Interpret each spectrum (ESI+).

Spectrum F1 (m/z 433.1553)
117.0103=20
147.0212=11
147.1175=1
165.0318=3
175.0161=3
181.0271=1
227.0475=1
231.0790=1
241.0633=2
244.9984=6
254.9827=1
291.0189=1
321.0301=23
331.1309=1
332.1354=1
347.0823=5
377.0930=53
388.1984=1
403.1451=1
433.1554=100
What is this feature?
Tentative composition C19H31O7P2+. tR 4.2 min.
Assigned peaks: 433.1554 C19H31O7P2+ precursor; 377.0930 C15H23O7P2+ loss of C4H8; 347.0823 C14H21O6P2+ loss of C5H10O; 321.0301 C11H15O7P2+; 244.9984 C5H11O7P2+; 175.0161 C6H8O4P+; 165.0318 C5H10O4P+; 147.0212 C5H8O3P+
Chance of each structure for C19H30O7P2 [M+H]+: 0.16 CC(C)(C)c1ccc(OP2(=O)OCC3(COP(=O)(O)C3)CO2)c(C(C)(C)C)c1 (in silico); 0.84 not listed

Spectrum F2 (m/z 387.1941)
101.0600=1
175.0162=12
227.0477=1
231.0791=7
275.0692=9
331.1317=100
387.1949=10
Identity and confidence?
Mass differences fit C4H8 to 331.1317. Ranked ion formulas (unconfirmed): C19H32O6P+, score 0.33. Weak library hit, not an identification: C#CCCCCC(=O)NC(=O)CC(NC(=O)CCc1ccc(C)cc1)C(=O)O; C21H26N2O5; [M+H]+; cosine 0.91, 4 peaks. tR 4.3 min.

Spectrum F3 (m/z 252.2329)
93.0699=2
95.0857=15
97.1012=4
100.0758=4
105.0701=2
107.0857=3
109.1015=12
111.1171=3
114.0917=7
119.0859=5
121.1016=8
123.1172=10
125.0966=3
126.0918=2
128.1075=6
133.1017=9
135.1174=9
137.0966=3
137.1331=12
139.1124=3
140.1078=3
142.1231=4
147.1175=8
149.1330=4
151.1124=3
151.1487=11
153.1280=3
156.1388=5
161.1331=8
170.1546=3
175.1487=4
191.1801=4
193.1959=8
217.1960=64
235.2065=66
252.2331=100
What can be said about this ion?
Ion C16H30NO+, likely [M+H]+ of C16H29NO; structure open. Likely class: Fatty Acyls. tR 4.2 min.
Assigned peaks: 252.2331 C16H30NO+ precursor; 235.2065 C16H27O+ loss of NH3; 217.1960 C16H25+ loss of H2O + NH3; 193.1959 C14H25+ loss of C2H5NO; 191.1801 C14H23+ loss of C2H7NO; 175.1487 C13H19+ loss of C3H11NO; 170.1546 C10H20NO+ loss of C6H10; 156.1388 C9H18NO+ loss of C7H12; 153.1280 C10H17O+ loss of C6H13N; 151.1487 C11H19+; 151.1124 C10H15O+; 149.1330 C11H17+; 142.1231 C8H16NO+; 139.1124 C9H15O+; 137.1331 C10H17+; 137.0966 C9H13O+; 135.1174 C10H15+; 133.1017 C10H13+; 128.1075 C7H14NO+; 125.0966 C8H13O+; 123.1172 C9H15+; 121.1016 C9H13+; 119.0859 C9H11+; 114.0917 C6H12NO+; 111.1171 C8H15+; 109.1015 C8H13+; 107.0857 C8H11+; 100.0758 C5H10NO+; 97.1012 C7H13+; 95.0857 C7H11+

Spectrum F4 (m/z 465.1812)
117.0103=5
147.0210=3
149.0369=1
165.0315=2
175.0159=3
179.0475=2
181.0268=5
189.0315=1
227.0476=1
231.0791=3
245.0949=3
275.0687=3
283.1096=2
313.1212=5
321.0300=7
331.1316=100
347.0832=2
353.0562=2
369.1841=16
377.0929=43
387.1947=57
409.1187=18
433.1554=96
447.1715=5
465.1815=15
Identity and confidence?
Mass differences fit CH4O to 433.1554, C4H8 to 409.1187. tR 4.3 min.

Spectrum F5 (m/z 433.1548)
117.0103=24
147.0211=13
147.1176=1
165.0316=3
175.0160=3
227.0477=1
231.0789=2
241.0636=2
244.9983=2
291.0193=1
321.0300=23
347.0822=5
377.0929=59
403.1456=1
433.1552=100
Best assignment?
Tentative composition C19H31O7P2+. tR 4.4 min.
Assigned peaks: 433.1552 C19H31O7P2+ precursor; 377.0929 C15H23O7P2+ loss of C4H8; 347.0822 C14H21O6P2+ loss of C5H10O; 321.0300 C11H15O7P2+; 244.9983 C5H11O7P2+; 175.0160 C6H8O4P+; 165.0316 C5H10O4P+; 147.0211 C5H8O3P+
Chance of each structure for C19H30O7P2 [M+H]+: 0.16 CC(C)(C)c1ccc(OP2(=O)OCC3(COP(=O)(O)C3)CO2)c(C(C)(C)C)c1 (in silico); 0.84 not listed

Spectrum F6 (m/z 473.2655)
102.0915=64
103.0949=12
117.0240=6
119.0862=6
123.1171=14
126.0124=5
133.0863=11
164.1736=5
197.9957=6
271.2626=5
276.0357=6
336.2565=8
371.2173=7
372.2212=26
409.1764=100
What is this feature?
Fragments with one fitting formula: 123.1171 C9H15+, 119.0862 C9H11+. tR 4.1 min.

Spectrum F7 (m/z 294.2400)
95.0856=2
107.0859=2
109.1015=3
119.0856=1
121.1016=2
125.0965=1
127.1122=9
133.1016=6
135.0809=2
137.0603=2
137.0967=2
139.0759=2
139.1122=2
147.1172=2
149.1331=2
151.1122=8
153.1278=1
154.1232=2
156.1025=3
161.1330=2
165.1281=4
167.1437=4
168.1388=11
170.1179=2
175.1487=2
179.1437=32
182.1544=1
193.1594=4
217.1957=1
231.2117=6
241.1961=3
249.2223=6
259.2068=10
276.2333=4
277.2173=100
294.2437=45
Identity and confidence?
Tentative composition C18H32NO2+. tR 4.1 min.
Assigned peaks: 294.2437 C18H32NO2+ precursor; 277.2173 C18H29O2+ loss of NH3; 259.2068 C18H27O+ loss of H2O + NH3; 249.2223 C17H29O+ loss of CH3NO; 231.2117 C17H27+ loss of CH5NO2; 193.1594 C13H21O+; 179.1437 C12H19O+; 168.1388 C10H18NO+; 151.1122 C10H15O+; 133.1016 C10H13+; 127.1122 C8H15O+

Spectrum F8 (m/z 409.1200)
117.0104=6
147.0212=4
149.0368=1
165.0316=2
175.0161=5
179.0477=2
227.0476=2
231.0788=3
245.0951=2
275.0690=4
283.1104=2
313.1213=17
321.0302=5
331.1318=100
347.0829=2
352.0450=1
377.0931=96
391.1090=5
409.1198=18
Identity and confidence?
Reads as metal adduct ion. tR 4.2 min.

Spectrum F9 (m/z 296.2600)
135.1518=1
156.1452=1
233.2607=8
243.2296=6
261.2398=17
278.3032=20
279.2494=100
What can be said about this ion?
The ion is C18H34NO2+. A better scan would help confirm this. Much of the strong signal is not assigned to this ion. tR 3.9 min.

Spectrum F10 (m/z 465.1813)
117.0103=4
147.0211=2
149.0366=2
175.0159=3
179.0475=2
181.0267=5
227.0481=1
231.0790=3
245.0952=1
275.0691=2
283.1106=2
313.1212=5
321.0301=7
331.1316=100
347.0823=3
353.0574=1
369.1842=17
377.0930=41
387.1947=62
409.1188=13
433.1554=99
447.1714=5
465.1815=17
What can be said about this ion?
Mass differences fit CH4O to 433.1554, C4H8 to 409.1188. tR 4.4 min.

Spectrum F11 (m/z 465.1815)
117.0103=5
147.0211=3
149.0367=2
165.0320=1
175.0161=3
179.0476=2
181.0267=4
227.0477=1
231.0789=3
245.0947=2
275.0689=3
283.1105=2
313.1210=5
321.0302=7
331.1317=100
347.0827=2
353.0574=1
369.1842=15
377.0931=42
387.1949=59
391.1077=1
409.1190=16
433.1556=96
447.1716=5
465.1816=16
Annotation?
Mass differences fit CH4O to 433.1556, C4H8 to 409.1190. Ranked ion formulas (unconfirmed): C27H30O5P+, score 0.09. tR 4.1 min.

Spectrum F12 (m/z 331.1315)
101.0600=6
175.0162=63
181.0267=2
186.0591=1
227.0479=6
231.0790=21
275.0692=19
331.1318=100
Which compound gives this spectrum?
Tentative composition C15H24O6P+. tR 4.3 min.
Assigned peaks: 331.1318 C15H24O6P+ precursor; 275.0692 C11H16O6P+ loss of C4H8; 231.0790 C10H16O4P+; 227.0479 C10H12O4P+; 175.0162 C6H8O4P+; 101.0600 C5H9O2+
Chance of each structure for C15H23O6P [M+H]+: 0.15 CCCCOP(=O)(OCC1(CO)COC1)Oc1ccccc1 (in silico); 0.85 not listed

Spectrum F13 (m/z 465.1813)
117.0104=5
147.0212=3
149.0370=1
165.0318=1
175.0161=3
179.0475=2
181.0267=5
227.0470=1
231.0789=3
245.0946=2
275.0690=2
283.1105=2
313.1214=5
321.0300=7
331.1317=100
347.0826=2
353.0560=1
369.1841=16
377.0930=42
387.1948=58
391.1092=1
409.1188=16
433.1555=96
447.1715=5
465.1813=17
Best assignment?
Mass differences fit CH4O to 433.1555, C4H8 to 409.1188. tR 4.0 min.

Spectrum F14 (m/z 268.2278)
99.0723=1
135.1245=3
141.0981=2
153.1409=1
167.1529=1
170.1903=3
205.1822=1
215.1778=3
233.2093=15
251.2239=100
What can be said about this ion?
Tentative composition C16H30NO2+. tR 4.4 min.

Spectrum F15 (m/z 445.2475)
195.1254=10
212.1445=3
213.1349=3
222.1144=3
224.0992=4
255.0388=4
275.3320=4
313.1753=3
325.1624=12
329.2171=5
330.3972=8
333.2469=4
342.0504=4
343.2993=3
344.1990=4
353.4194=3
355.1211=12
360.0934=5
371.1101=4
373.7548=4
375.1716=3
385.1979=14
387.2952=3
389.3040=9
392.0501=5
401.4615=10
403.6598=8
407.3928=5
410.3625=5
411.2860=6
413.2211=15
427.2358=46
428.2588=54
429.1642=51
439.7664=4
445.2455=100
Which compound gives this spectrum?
Mass differences fit H2O to 427.2358, CH4O to 413.2211. tR 4.2 min.

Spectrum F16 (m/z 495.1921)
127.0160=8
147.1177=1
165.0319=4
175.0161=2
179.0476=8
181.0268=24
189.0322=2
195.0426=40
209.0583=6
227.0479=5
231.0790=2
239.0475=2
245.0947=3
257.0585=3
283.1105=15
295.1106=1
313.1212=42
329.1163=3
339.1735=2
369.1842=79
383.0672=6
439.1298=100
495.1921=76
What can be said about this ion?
Mass differences fit C4H8 to 439.1298. Ranked ion formulas (unconfirmed): C21H37O9P2+, score 0.25. tR 4.2 min.

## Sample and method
Acquired on: LTQ Velos ETD
Study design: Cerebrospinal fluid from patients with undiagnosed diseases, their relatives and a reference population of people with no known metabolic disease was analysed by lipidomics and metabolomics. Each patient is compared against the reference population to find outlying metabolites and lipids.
Run type: pooled QC
Method: LC-MS/MS lipidomics, positive mode
Project: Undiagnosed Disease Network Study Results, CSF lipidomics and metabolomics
